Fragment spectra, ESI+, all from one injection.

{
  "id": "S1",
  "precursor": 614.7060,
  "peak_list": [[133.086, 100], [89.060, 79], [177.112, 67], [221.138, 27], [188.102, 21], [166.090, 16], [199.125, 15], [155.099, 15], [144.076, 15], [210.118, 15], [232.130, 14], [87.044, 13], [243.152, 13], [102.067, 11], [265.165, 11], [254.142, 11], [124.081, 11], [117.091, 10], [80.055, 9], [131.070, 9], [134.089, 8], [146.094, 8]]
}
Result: Low-mass fragments fit 89.060 C4H9O2+, 87.044 C4H7O2+. No confident formula. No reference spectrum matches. Elutes at 233 s.

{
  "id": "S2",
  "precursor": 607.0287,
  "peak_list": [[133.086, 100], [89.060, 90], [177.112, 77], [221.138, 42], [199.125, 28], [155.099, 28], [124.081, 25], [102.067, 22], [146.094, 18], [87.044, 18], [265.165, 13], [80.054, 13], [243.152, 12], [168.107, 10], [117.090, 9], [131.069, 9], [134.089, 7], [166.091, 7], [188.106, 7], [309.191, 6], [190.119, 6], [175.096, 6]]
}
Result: Low-mass fragments fit 89.060 C4H9O2+, 87.044 C4H7O2+. No confident formula. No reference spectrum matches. Elutes at 233 s.

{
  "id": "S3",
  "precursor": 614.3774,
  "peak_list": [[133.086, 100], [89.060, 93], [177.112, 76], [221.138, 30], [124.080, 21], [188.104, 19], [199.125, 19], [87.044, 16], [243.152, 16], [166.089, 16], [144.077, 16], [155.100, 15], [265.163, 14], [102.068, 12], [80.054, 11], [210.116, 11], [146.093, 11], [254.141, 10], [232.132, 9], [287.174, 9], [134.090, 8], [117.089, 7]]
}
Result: Low-mass fragments fit 89.060 C4H9O2+, 87.044 C4H7O2+. No confident formula. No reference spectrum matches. Elutes at 234 s.

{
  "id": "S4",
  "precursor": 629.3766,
  "peak_list": [[133.086, 100], [89.060, 82, "C4H9O2+"], [177.113, 68], [221.138, 39, "C10H21O5+"], [155.100, 19], [166.090, 17], [188.104, 17], [199.126, 17], [265.166, 16], [629.367, 15, "C29H57O14+ precursor"], [144.077, 14], [102.067, 13], [124.082, 12], [146.095, 12], [210.116, 12], [232.130, 12], [243.151, 11], [87.044, 11, "C4H7O2+"], [80.054, 9], [254.141, 9], [621.708, 8], [627.385, 8]]
}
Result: Best ion formula, uncertain: C29H57O14+. This scan alone may not settle the call. Confidence 0.73. Elutes at 234 s.
Possible structures for C29H56O14 [M+H]+ (probability): C#CCOCCOCCOCCOCCOCCOCCOCCOCCOCCOCCOCCOCCOCCO: 0.27 | something else: 0.73

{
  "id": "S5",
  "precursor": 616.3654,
  "peak_list": [[133.086, 100], [89.060, 83, "C4H9O2+"], [177.112, 65], [221.139, 32, "C10H21O5+"], [166.090, 26], [124.081, 24], [87.044, 21, "C4H7O2+"], [243.151, 18], [155.099, 16], [265.166, 14, "C12H25O6+"], [199.126, 14], [102.068, 13], [144.079, 13], [254.145, 12], [146.094, 12], [188.104, 11], [117.091, 11, "C6H13O2+"], [80.055, 11], [614.356, 11], [210.119, 9], [168.108, 7], [283.176, 7, "C12H27O7+"]]
}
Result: Best ion formula, uncertain: C26H54N3O13+. This scan alone may not settle the call. Confidence 0.71. Elutes at 234 s.
Possible structures for C26H53N3O13 [M+H]+ (probability): [N-]=[N+]=NCCOCCOCCOCCOCCOCCOCCOCCOCCOCCOCCOCCOCCO: 0.25 | something else: 0.75

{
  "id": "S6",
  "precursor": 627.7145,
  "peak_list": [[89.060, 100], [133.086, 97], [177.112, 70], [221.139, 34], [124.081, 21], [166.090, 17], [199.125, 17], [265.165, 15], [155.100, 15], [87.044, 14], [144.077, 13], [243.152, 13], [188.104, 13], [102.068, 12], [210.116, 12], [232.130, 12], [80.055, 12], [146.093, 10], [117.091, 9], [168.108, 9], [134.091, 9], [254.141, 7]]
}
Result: Low-mass fragments fit 89.060 C4H9O2+, 87.044 C4H7O2+. No confident formula. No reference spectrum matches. Elutes at 234 s.

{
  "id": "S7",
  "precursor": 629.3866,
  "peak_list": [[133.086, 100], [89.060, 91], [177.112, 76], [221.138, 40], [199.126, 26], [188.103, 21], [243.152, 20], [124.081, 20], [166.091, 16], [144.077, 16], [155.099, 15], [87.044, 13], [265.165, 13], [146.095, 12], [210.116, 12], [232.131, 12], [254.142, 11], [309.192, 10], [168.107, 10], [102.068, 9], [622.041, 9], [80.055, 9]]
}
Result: Low-mass fragments fit 146.095 C10H12N+, 89.060 C4H9O2+, 87.044 C4H7O2+. No confident formula. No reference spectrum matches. Elutes at 235 s.

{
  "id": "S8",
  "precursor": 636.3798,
  "peak_list": [[133.086, 100], [89.059, 83, "C4H9O2+"], [177.113, 67], [221.139, 36, "C10H21O5+"], [124.081, 23], [199.127, 20], [155.100, 19], [243.152, 16], [102.068, 15], [80.054, 15], [87.044, 13, "C4H7O2+"], [144.078, 12], [265.165, 11, "C12H25O6+"], [146.093, 10], [166.090, 9], [232.130, 9], [168.109, 9], [254.144, 9], [175.095, 9, "C8H15O4+"], [134.090, 8], [131.070, 8, "C6H11O3+"], [188.103, 7]]
}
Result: Best ion formula, uncertain: C27H58NO15+. The call may need more than this one scan. Confidence 0.51. Elutes at 235 s.
Possible structures for C27H54O15 [M+NH4]+ (probability): O=C(O)CCOCCOCCOCCOCCOCCOCCOCCOCCOCCOCCOCCOCCO: 0.06 | COC(=O)COCCOCCOCCOCCOCCOCCOCCOCCOCCOCCOCCOCCO: 0.06 | something else: 0.88

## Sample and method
Species: Homo sapiens
Mass spectrometer: maXis impact HD
Method: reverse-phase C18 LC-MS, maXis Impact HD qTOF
Material: stool (fecal swab)
Extract: 90% ethanol-water
Project: American Gut Phase 1 - Metabolomics
MassIVE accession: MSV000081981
